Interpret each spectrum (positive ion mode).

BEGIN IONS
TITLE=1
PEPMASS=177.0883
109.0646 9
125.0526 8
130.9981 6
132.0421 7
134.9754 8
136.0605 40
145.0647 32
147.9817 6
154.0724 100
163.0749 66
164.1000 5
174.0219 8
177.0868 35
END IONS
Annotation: Tentative composition C9H14NaO2+. This ion alone may not settle the call. Much of the strong signal is not assigned to this ion. Elutes at 4.1 min.

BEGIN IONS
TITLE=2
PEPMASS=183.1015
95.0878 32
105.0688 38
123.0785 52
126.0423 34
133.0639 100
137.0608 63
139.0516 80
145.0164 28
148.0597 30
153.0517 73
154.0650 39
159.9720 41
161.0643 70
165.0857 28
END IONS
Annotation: Likely formula C10H14O3 ([M+H]+, ion C10H15O3+). Elutes at 2.1 min.

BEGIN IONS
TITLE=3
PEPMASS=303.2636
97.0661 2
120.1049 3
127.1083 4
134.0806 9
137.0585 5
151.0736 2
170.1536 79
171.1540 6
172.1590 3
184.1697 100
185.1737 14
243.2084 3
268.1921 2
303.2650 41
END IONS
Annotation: Likely formula C16H35N2O3 ([M]+, ion C16H35N2O3+). This scan alone may not settle the call. Elutes at 3.0 min.
Chance of each structure for C16H35N2O3 [M]+: CCCCCCCC(=O)NCCC[N+](C)(C)CC(O)CO: 0.36 | something else: 0.64
Peaks: 134.0806: C5H12NO3+ | 170.1536: C10H20NO+ | 184.1697: C11H22NO+ | 303.2650: C16H35N2O3+ (precursor)

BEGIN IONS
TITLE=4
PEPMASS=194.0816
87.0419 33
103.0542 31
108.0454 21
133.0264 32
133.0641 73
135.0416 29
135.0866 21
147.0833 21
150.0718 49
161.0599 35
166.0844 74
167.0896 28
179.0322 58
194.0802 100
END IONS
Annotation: Tentative composition C10H12NO3+. Elutes at 1.9 min.

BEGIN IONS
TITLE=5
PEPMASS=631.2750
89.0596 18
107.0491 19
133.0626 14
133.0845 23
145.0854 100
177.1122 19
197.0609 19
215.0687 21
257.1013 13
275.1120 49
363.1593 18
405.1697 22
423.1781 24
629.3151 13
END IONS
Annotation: Tentative composition C33H43O12+. Elutes at 3.9 min.
Peaks: 89.0596: C4H9O2+ | 107.0491: C7H7O+ | 145.0854: C7H13O3+ | 257.1013: C12H17O6+ | 275.1120: C12H19O7+ | 363.1593: C23H23O4+ | 405.1697: C25H25O5+ | 423.1781: C25H27O6+

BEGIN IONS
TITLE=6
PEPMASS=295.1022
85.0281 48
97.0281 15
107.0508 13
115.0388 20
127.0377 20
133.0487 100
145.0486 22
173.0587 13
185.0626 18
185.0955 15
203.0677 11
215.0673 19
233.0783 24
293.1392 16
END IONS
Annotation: Likely formula C11H18O9 ([M+H]+, ion C11H19O9+). Elutes at 2.3 min.
Peaks: 85.0281: C4H5O2+ | 97.0281: C5H5O2+ | 115.0388: C5H7O3+ | 133.0487: C5H9O4+ | 145.0486: C6H9O4+

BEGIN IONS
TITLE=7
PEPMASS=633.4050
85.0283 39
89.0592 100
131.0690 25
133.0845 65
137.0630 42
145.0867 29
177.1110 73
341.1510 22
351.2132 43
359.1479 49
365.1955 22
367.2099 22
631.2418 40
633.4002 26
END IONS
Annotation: Small ions: 89.0592 C4H9O2+, 85.0283 C4H5O2+. Often a marker: 89.0592 (polyethylene glycol unit); isomers are possible. Elutes at 3.3 min.

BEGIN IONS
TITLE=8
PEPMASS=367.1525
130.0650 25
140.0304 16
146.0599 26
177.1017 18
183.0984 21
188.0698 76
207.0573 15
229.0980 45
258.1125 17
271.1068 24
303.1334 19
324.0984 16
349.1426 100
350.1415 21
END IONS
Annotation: Mass differences fit H2O to 349.1426. Small ions: 130.0650 C9H8N+. Often a marker: 130.0650 (indole methylene); isomers are possible. Elutes at 0.8 min.

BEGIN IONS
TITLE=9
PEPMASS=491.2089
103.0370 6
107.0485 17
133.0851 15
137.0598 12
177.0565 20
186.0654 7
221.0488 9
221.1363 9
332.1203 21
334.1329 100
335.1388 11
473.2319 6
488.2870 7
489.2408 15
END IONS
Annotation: Small ions: 137.0598 C8H9O2+. Elutes at 3.5 min.

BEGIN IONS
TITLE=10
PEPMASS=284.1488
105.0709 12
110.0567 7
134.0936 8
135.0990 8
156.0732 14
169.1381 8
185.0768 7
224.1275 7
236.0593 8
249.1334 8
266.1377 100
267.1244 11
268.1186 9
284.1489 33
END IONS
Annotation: Tentative composition C14H22NO5+. Elutes at 0.7 min.
Peaks: 224.1275: C12H18NO3+ (C2H4O2 lost) | 266.1377: C14H20NO4+ (H2O lost) | 268.1186: C13H18NO5+ (CH4 lost) | 284.1489: C14H22NO5+ (precursor)

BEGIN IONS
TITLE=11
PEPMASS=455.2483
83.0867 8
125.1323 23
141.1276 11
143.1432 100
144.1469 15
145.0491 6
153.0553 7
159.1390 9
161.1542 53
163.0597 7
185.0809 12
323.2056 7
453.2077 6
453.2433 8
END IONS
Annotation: Likely formula C20H38O11 ([M+H]+, ion C20H39O11+). Class: Fatty Acyls. Elutes at 2.8 min.
Peaks: 125.1323: C9H17+ | 141.1276: C9H17O+ | 143.1432: C9H19O+ | 145.0491: C6H9O4+ | 153.0553: C8H9O3+ | 161.1542: C9H21O2+ | 163.0597: C6H11O5+ | 185.0809: C9H13O4+ | 323.2056: C15H31O7+

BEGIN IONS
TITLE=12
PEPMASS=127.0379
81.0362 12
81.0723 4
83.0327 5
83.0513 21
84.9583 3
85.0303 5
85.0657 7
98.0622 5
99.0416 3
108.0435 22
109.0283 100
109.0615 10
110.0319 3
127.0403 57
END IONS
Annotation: Mass differences fit H2O to 109.0283. Small ions: 109.0283 C6H5O2+. Elutes at 0.5 min.

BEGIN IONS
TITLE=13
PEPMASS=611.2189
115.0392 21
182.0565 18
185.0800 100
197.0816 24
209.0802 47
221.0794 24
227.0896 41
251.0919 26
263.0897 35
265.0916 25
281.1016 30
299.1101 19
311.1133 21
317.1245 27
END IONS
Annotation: Likely formula C25H38O17 ([M+H]+, ion C25H39O17+). Elutes at 2.0 min.
Chance of each structure for C25H38O17 [M+H]+: COc1cc(OC2OC(COC3OCC(O)(CO)C3O)C(O)C(O)C2OC2OCC(O)(CO)C2O)cc(OC)c1OC: 0.07 | COc1cc(OC2OC(COC3OC(COC4OCC(O)C(O)C4O)C(O)C3O)C(O)C(O)C2O)cc(OC)c1OC (in silico): 0.04 | something else: 0.89
Peaks: 115.0392: C5H7O3+ | 182.0565: C9H10O4+• | 185.0800: C9H13O4+ | 197.0816: C10H13O4+ | 209.0802: C11H13O4+ | 251.0919: C13H15O5+ | 265.0916: C10H17O8+ | 281.1016: C14H17O6+ | 311.1133: C15H19O7+

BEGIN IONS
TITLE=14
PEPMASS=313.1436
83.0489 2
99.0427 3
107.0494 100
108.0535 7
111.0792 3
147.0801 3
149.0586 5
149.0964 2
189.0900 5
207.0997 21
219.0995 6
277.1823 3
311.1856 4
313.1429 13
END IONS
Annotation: Likely formula C19H20O4 ([M+H]+, ion C19H21O4+). This scan alone may not settle the call. Elutes at 3.4 min.
Chance of each structure for C19H20O4 [M+H]+: O=C1CCc2ccc(O)c(c2)-c2cc(ccc2O)CCC(O)C1: 0.33 | something else: 0.67
Peaks: 107.0494: C7H7O+ | 149.0586: C9H9O2+ | 189.0900: C12H13O2+ | 313.1429: C19H21O4+ (precursor)

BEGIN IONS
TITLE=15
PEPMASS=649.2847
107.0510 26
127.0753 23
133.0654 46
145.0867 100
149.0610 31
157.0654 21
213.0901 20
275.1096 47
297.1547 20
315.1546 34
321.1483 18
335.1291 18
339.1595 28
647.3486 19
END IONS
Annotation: Tentative composition C33H45O13+. This ion alone may not settle the call. Elutes at 4.0 min.
Peaks: 127.0753: C7H11O2+ | 133.0654: C9H9O+ | 145.0867: C7H13O3+ | 157.0654: C11H9O+ | 213.0901: C14H13O2+ | 297.1547: C12H25O8+ | 321.1483: C21H21O3+ | 339.1595: C21H23O4+

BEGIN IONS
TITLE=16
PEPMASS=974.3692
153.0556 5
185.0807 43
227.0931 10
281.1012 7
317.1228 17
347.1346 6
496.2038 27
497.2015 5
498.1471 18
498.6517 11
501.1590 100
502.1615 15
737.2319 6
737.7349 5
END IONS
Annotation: [2M+NH4]+ of C20H30O13; a weak lead is Kelampayoside A, COc1cc(OC2OC(COC3OCC(O)(CO)C3O)C(O)C(O)C2O)cc(OC)c1OC or something close to it. This ion alone may not settle the call. Elutes at 1.9 min.
Peaks: 185.0807: C9H13O4+ | 281.1012: C14H17O6+ | 317.1228: C14H21O8+ | 347.1346: C15H23O9+ | 497.2015: C24H33O11+ | 498.1471: C36H20NO2+ | 501.1590: C22H29O13+ | 737.2319: C27H45O23+

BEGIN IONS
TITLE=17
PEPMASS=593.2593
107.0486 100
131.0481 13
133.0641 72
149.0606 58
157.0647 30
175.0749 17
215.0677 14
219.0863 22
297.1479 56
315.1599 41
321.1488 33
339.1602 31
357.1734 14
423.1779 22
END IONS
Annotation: Likely formula C30H40O12 ([M+H]+, ion C30H41O12+). Class: Diarylheptanoids. Elutes at 3.3 min.
Chance of each structure for C30H40O12 [M+H]+: O=C(CCc1ccc(O)cc1)CC(CCc1ccc(O)cc1)OC1OC(COC2OCC(CO)C2O)C(O)C(O)C1O: 0.39 | something else: 0.61
Peaks: 107.0486: C7H7O+ | 131.0481: C9H7O+ | 133.0641: C9H9O+ | 157.0647: C11H9O+ | 175.0749: C11H11O2+ | 219.0863: C9H15O6+ | 297.1479: C19H21O3+ | 315.1599: C19H23O4+ | 321.1488: C21H21O3+

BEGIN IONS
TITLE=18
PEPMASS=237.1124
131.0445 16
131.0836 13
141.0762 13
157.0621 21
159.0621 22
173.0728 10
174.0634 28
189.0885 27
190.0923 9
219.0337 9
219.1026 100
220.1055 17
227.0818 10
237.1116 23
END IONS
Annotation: Tentative composition C13H17O4+. Much of the strong signal is not assigned to this ion. Elutes at 2.7 min.

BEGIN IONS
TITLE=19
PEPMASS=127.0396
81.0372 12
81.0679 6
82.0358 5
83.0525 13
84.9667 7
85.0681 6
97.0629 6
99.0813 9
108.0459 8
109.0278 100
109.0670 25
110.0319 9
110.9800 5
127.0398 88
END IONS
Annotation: Tentative composition C6H7O3+. Possibly formed in the source. Elutes at 0.5 min.
Peaks: 109.0278: C6H5O2+ (H2O lost) | 127.0398: C6H7O3+ (precursor)

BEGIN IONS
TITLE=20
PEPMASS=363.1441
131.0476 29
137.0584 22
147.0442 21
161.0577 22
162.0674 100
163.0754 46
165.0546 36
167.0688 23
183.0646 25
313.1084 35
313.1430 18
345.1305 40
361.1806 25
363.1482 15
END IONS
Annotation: Composition C19H23O7+; not identified further. This scan alone may not settle the call. Elutes at 2.7 min.

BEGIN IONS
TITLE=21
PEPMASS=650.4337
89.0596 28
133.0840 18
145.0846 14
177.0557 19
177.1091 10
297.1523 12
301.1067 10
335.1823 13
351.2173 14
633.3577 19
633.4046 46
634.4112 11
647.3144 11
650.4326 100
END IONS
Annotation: Mass differences fit NH3 to 633.4046. Small ions: 89.0596 C4H9O2+. Often a marker: 89.0596 (polyethylene glycol unit); isomers are possible. Elutes at 3.3 min.

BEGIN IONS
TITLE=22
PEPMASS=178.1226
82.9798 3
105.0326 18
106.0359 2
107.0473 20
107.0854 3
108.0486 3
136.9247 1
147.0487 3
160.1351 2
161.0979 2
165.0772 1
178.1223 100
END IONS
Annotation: Tentative composition C11H16NO+. Elutes at 3.5 min.

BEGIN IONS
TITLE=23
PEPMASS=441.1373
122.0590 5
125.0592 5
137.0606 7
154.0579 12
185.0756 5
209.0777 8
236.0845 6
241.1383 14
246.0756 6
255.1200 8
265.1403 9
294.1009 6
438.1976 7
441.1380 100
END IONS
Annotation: Not annotated. Elutes at 1.8 min.

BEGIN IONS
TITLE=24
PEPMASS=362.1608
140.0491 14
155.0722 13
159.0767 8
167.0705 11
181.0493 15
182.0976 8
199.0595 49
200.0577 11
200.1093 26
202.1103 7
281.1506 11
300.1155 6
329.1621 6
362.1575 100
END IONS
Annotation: Mass differences fit C6H12O6 to 182.0976. Small ions: 167.0705 C9H11O3+, 159.0767 C6H11N2O3+. Elutes at 0.7 min.

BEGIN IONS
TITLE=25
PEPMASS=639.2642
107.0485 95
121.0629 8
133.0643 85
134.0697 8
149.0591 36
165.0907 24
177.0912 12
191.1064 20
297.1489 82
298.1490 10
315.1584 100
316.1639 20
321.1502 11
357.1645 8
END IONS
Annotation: Likely formula C31H42O14 ([M+H]+, ion C31H43O14+). Class: Diarylheptanoids. Elutes at 3.1 min.
Peaks: 107.0485: C7H7O+ | 133.0643: C9H9O+ | 149.0591: C9H9O2+ | 165.0907: C10H13O2+ | 177.0912: C11H13O2+ | 191.1064: C12H15O2+ | 297.1489: C19H21O3+ | 315.1584: C19H23O4+

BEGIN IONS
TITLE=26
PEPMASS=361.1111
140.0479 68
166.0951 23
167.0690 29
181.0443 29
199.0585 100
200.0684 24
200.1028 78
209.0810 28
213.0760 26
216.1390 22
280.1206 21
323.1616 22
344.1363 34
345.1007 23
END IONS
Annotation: Mass differences fit C6H10O5 to 199.0585. Elutes at 0.6 min.

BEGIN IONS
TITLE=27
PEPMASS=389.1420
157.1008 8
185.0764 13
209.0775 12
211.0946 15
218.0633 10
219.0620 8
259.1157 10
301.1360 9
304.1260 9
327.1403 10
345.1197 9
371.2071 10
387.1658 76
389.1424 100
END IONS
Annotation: Mass differences fit C6H12O6 to 209.0775. Small ions: 157.1008 C12H13+. Elutes at 1.8 min.

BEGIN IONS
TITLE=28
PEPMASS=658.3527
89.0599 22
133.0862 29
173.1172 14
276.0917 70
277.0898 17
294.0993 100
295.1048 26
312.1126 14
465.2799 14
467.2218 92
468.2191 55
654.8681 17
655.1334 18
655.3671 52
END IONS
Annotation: Small ions: 173.1172 C9H17O3+, 133.0862 C6H13O3+, 89.0599 C4H9O2+. Often a marker: 133.0862 (polyethylene glycol unit), 89.0599 (polyethylene glycol unit); isomers are possible. Elutes at 4.1 min.

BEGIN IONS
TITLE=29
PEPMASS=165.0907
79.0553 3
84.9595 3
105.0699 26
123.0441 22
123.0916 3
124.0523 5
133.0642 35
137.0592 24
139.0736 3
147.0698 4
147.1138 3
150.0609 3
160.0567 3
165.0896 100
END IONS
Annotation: Tentative composition C10H13O2+. This scan alone may not settle the call. Elutes at 2.1 min.
Peaks: 105.0699: C8H9+ (C2H4O2 lost) | 123.0441: C7H7O2+ (C3H6 lost) | 124.0523: C7H8O2+• | 133.0642: C9H9O+ (CH4O lost) | 137.0592: C8H9O2+ (C2H4 lost) | 165.0896: C10H13O2+ (precursor)
